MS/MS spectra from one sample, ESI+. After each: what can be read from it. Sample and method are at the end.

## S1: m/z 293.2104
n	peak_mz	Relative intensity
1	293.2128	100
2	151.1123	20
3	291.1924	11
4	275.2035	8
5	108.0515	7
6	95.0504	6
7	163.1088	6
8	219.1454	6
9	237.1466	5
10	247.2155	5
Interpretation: Ion C18H29O3+, likely [M+H]+ of C18H28O3; structure open. tR 5.6 min.

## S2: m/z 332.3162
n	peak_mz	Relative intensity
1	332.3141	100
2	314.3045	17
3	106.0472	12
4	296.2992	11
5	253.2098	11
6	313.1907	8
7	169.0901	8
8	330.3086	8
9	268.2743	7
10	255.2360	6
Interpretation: Best ion formula, uncertain: C19H42NO3+. This scan alone may not settle the call. tR 5.6 min.

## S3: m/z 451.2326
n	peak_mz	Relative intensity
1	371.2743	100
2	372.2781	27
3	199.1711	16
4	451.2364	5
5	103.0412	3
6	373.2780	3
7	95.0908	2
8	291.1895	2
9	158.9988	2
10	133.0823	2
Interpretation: Ion C19H40NaO8S+, likely [M+Na]+ of C19H40O8S; structure open. Likely class: Organic sulfuric acids and derivatives. This ion alone may not settle the call. (p = 0.86). tR 5.7 min.
Peak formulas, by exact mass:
- 371.2743 = C19H40NaO5+
- 451.2364 = C19H40NaO8S+ (precursor)

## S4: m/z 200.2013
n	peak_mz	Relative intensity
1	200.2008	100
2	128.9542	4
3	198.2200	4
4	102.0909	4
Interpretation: Best ion formula, uncertain: C12H26NO+. tR 5.6 min.

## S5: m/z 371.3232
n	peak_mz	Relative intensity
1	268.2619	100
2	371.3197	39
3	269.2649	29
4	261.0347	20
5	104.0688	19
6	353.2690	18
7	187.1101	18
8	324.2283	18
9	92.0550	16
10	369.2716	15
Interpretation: Best ion formula, uncertain: C21H43N2O3+. This scan alone may not settle the call. tR 5.6 min.

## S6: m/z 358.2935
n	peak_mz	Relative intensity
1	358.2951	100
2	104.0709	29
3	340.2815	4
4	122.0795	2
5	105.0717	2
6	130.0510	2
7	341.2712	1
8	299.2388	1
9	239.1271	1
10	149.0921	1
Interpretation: Ion formula C20H40NO4+; adduct and structure open. This scan alone may not settle the call. (p = 0.91). tR 5.6 min.
Peak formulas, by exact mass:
- 104.0709 = C4H10NO2+
- 130.0510 = C5H8NO3+
- 340.2815 = C20H38NO3+
- 358.2951 = C20H40NO4+ (precursor)

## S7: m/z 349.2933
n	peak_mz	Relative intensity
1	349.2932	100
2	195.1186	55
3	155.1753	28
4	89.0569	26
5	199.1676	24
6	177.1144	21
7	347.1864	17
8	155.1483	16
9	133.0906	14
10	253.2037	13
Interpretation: Best ion formula, uncertain: C19H41O5+. This scan alone may not settle the call. Much of the strong signal is not assigned to this ion. tR 5.7 min.

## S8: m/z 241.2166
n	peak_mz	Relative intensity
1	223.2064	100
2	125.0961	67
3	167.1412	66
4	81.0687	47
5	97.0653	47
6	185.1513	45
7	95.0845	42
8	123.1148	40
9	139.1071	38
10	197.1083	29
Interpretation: A weak lead: FA 15:1, C15H28O2, [M+H]+. (p = 0.53). tR 5.6 min.
Peak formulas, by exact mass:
- 81.0687 = C6H9+
- 95.0845 = C7H11+
- 97.0653 = C6H9O+
- 125.0961 = C8H13O+
- 223.2064 = C15H27O+

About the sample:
Species: Homo sapiens
MS platform: maXis
Preparation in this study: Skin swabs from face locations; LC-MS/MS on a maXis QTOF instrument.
This injection: material: facial skin swab; time: day 14, 0 hours after use; treatment: Colgate facial cleanser
Project: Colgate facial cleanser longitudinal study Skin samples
